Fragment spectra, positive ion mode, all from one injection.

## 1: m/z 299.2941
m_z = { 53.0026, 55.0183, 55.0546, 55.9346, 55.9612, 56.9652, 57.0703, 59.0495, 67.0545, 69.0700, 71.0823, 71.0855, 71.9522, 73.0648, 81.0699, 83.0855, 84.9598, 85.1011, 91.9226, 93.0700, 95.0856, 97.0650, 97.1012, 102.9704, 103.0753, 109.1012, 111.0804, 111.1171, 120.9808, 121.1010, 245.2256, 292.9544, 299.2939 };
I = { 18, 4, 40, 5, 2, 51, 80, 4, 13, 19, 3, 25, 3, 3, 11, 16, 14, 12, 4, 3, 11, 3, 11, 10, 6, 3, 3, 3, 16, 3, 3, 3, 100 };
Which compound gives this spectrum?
C19H39O2+; most likely C19H38O2 as [M+H]+. No structure assigned. Likely class: Fatty Acyls. Retention 0.7 min.
Annotated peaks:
m/z 299.2939 C19H39O2+ precursor
m/z 121.1010 C9H13+
m/z 111.0804 C7H11O+
m/z 103.0753 C5H11O2+
m/z 97.1012 C7H13+
m/z 97.0650 C6H9O+
m/z 95.0856 C7H11+
m/z 93.0700 C7H9+
m/z 85.1011 C6H13+
m/z 83.0855 C6H11+
m/z 81.0699 C6H9+
m/z 73.0648 C4H9O+
m/z 71.0855 C5H11+
m/z 69.0700 C5H9+
m/z 67.0545 C5H7+
m/z 59.0495 C3H7O+
m/z 57.0703 C4H9+
m/z 55.0546 C4H7+
m/z 55.0183 C3H3O+

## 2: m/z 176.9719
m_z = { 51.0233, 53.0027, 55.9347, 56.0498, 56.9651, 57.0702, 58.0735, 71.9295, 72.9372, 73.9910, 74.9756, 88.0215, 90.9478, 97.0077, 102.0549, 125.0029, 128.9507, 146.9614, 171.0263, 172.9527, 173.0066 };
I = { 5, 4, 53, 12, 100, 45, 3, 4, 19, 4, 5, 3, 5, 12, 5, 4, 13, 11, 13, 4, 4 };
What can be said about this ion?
Likely inorganic or metal-containing ion. Retention 2.2 min.

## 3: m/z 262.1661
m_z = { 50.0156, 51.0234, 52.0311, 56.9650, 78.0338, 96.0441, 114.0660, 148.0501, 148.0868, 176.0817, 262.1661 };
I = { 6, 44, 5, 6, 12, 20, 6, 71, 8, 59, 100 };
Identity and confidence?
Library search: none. Ranked ion formulas (unconfirmed): C13H20N5O+ (94% of fragment height). Top candidate: [M+H]+ of C13H19N5O. If C13H20N5O+: fragments: 176.0817 C9H10N3O+, 148.0868 C8H10N3+, 148.0501 C7H6N3O+, 114.0660 C4H8N3O+, 96.0441 C5H6NO+, 78.0338 C5H4N+, 51.0234 C4H3+. Retention 2.2 min.

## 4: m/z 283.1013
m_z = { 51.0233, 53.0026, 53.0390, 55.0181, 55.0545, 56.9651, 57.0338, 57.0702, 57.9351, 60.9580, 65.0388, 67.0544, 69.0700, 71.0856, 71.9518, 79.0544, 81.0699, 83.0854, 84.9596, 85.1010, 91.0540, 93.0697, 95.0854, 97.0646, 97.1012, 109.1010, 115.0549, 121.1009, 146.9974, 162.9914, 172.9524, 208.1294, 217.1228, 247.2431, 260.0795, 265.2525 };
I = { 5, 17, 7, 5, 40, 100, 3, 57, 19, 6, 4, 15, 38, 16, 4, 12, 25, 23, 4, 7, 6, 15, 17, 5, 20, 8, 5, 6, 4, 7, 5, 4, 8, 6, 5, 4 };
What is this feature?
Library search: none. No formula scored well. By mass alone: 121.1009 C9H13+, 109.1010 C8H13+, 97.1012 C7H13+, 95.0854 C7H11+, 93.0697 C7H9+, 91.0540 C7H7+, 85.1010 C6H13+, 83.0854 C6H11+, 81.0699 C6H9+, 79.0544 C6H7+, 71.0856 C5H11+, 69.0700 C5H9+, 67.0544 C5H7+, 57.0702 C4H9+, 55.0545 C4H7+, 53.0390 C4H5+, 51.0233 C4H3+. Retention 10.3 min.

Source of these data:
Species: Homo sapiens
MS platform: Q Exactive
Study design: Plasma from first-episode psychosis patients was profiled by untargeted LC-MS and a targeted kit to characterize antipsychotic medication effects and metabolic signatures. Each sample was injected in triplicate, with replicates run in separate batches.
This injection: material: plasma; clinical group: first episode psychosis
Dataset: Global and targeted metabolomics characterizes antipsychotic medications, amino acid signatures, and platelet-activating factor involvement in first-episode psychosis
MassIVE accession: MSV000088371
